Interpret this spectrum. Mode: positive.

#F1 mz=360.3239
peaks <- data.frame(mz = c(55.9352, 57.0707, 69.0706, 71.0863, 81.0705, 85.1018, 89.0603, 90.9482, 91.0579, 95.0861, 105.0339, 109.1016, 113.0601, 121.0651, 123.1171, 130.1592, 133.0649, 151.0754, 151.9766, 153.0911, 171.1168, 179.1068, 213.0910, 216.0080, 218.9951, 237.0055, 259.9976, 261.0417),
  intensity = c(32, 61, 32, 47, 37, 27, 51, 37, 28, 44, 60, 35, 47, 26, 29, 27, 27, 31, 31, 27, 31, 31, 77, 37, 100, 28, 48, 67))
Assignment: Low-mass fragments fit 130.1592 C8H20N+, 123.1171 C9H15+, 121.0651 C8H9O+, 113.0601 C6H9O2+, 109.1016 C8H13+, 95.0861 C7H11+, 89.0603 C4H9O2+, 85.1018 C6H13+, 81.0705 C6H9+, 71.0863 C5H11+, 69.0706 C5H9+, 57.0707 C4H9+. No confident formula. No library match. tR 964 s.

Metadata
Species: Theonella swinhoei
Acquired on: Q Exactive
Preparation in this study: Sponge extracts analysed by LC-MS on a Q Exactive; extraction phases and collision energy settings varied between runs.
Study: Theonella swinhoei (white chemotype)
Accession: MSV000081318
